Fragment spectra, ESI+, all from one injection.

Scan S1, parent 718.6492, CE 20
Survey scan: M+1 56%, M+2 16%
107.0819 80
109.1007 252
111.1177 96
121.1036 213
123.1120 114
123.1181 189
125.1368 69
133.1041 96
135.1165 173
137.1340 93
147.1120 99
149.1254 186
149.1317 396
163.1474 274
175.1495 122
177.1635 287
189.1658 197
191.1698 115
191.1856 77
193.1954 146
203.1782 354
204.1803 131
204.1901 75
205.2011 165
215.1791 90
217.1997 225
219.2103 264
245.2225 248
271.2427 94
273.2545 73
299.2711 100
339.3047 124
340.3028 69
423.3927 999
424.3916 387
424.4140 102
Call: The ion is C49H84NO2+. This scan alone may not settle the call. Elutes at 8.9 min.

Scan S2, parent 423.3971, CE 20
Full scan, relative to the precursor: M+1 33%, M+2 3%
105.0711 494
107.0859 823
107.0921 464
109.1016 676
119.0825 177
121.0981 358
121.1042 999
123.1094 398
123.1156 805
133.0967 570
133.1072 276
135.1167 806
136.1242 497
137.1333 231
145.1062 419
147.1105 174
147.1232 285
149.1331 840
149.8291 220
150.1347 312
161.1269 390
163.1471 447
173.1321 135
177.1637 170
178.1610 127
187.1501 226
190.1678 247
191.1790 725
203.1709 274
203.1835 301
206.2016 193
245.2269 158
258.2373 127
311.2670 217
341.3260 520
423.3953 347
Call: Tentative composition C31H51+. Possibly formed in the source. Much of the strong signal is not assigned to this ion. Elutes at 8.9 min.

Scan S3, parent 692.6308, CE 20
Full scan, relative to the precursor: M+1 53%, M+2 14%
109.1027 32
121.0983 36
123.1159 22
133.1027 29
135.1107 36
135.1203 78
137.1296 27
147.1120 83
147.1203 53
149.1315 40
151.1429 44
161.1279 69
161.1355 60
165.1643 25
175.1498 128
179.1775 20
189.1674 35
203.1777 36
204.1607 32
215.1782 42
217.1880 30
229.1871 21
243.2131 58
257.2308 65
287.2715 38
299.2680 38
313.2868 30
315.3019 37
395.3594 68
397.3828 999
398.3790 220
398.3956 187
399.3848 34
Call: The ion is C47H82NO2+. This scan alone may not settle the call. Elutes at 8.9 min.
Peak assignments: m/z 149.1315 C11H17+; m/z 215.1782 C16H23+; m/z 397.3828 C29H49+; m/z 398.3790 C28H48N+

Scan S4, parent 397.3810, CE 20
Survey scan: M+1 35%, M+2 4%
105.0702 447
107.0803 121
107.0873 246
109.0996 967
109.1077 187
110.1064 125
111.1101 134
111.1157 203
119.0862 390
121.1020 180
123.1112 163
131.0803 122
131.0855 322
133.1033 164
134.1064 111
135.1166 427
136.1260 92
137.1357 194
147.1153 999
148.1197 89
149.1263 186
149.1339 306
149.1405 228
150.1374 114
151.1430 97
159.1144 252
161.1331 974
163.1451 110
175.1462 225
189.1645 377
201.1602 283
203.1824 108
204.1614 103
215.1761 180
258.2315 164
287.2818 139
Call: Tentative composition C29H49+. This scan alone may not settle the call. Elutes at 8.9 min.

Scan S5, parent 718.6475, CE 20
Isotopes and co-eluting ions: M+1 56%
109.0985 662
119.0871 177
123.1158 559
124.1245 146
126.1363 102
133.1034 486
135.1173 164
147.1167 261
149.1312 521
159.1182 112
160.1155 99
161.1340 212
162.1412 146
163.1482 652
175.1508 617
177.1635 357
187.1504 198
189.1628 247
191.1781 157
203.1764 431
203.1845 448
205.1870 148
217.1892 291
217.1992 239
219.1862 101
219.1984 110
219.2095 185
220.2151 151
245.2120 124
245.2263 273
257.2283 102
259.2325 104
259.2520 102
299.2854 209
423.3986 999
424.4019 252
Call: C49H84NO2+; most likely C49H80O2 as [M+NH4]+. No structure assigned. Elutes at 8.9 min.

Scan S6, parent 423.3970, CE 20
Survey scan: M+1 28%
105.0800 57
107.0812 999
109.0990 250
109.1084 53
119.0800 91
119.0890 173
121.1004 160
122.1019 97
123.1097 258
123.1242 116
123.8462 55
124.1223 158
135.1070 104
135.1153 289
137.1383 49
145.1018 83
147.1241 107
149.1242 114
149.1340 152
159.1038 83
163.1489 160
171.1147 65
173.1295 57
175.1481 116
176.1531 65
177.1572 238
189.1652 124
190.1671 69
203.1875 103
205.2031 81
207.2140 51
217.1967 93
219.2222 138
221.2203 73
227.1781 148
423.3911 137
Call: Tentative composition C31H51+. Possibly formed in the source. Much of the strong signal is not assigned to this ion. Elutes at 8.9 min.

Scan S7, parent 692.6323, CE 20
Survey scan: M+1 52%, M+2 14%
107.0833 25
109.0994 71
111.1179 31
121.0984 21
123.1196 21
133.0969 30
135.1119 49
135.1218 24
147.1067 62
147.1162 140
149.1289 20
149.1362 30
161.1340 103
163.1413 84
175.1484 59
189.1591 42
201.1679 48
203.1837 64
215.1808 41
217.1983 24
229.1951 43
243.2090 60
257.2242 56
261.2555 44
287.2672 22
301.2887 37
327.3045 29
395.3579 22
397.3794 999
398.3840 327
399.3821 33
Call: The ion is C47H82NO2+. This scan alone may not settle the call. Elutes at 8.9 min.

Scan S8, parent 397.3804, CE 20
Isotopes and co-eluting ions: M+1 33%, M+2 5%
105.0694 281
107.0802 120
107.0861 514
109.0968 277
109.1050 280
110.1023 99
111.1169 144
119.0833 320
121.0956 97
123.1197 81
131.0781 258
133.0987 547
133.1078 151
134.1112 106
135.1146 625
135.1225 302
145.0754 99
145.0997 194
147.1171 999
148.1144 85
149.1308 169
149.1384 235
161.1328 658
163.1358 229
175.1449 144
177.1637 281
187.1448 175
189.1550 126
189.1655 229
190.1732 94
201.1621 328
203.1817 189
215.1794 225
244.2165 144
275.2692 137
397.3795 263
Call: The ion is C29H49+. Possibly formed in the source. Much of the strong signal is not assigned to this ion. Elutes at 8.9 min.

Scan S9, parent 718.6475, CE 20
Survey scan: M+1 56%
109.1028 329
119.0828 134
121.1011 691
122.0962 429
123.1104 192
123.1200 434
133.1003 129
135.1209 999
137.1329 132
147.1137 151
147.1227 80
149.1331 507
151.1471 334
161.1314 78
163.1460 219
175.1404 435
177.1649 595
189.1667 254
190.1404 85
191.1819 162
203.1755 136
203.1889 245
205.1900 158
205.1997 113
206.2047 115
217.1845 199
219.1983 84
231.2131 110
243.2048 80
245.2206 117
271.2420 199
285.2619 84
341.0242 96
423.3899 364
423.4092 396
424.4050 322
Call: Tentative composition C49H84NO2+. Elutes at 8.9 min.

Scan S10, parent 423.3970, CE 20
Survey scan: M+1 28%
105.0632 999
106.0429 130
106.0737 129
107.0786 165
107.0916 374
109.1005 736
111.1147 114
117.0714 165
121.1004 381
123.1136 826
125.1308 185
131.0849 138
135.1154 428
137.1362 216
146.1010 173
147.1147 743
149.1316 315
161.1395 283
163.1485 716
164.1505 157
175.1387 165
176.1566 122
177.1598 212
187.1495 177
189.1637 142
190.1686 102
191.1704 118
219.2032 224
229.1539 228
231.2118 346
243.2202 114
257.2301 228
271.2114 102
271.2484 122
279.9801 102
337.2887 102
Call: Tentative composition C31H51+. Possibly formed in the source. Much of the strong signal is not assigned to this ion. Elutes at 8.9 min.

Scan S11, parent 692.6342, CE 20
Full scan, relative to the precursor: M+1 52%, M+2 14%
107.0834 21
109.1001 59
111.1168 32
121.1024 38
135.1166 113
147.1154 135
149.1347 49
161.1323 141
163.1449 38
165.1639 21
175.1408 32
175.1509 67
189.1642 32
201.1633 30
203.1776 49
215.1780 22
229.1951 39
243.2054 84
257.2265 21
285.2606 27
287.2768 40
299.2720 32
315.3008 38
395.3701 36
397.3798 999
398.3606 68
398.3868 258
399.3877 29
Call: The ion is C47H82NO2+. This scan alone may not settle the call. Elutes at 8.9 min.

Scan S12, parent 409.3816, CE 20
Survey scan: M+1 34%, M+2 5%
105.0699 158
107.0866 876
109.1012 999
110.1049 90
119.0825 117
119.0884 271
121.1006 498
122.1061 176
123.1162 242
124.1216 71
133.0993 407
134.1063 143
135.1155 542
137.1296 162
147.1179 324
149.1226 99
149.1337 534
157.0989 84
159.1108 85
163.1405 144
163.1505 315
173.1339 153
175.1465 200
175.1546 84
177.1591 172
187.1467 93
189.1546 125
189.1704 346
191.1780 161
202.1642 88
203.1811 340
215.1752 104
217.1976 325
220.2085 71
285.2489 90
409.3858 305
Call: The ion is C30H49+. Possibly formed in the source. Elutes at 9.0 min.

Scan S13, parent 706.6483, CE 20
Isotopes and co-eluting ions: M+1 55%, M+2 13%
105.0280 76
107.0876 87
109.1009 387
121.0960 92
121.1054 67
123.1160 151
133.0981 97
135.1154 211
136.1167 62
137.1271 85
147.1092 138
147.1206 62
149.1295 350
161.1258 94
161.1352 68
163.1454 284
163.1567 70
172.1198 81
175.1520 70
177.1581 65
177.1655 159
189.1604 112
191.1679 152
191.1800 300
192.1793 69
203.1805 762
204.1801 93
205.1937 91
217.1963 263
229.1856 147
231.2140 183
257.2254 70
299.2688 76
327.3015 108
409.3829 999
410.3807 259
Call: The ion is C48H84NO2+. This scan alone may not settle the call. Elutes at 9.0 min.
Peak assignments: m/z 109.1009 C8H13+; m/z 123.1160 C9H15+; m/z 191.1679 C13H21N+•; m/z 191.1800 C14H23+; m/z 203.1805 C15H23+; m/z 205.1937 C15H25+; m/z 217.1963 C16H25+; m/z 257.2254 C19H29+; m/z 409.3829 C30H49+; m/z 410.3807 C29H48N+

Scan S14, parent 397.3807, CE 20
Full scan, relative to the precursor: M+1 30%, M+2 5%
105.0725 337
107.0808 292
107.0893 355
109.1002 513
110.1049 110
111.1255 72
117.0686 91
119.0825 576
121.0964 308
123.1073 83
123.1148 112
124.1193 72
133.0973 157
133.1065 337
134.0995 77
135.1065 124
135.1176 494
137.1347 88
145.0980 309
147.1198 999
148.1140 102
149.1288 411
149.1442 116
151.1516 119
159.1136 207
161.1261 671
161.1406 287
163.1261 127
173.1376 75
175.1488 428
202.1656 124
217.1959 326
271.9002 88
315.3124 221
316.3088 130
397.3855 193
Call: Tentative composition C29H49+. Possibly formed in the source. Much of the strong signal is not assigned to this ion. Elutes at 9.0 min.

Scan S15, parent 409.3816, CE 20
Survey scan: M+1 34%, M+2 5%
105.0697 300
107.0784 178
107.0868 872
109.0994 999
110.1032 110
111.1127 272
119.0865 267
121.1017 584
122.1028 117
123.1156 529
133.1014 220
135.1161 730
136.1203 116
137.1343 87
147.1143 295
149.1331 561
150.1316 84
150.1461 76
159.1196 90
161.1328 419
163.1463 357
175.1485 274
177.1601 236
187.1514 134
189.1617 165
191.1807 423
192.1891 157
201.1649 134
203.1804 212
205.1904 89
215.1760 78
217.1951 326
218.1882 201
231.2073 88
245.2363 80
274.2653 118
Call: The ion is C30H49+. Possibly formed in the source. Elutes at 9.0 min.

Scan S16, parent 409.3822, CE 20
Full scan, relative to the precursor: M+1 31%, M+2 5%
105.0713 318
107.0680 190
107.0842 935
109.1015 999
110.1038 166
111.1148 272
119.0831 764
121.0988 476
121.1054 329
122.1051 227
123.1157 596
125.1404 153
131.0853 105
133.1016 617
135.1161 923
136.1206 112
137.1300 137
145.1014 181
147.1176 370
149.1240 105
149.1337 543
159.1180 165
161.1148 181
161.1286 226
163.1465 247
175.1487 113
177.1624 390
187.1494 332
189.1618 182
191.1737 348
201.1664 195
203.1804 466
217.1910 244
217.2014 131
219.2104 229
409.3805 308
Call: The ion is C30H49+. Possibly formed in the source. Elutes at 9.0 min.

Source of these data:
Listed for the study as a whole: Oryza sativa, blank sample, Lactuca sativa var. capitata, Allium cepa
Instrument: Waters Xevo G2 Q-Tof
Sample: tissue: pericarp; organism: Citrus sphaerocarpa; biomaterial provider: Hoshi University
Dataset: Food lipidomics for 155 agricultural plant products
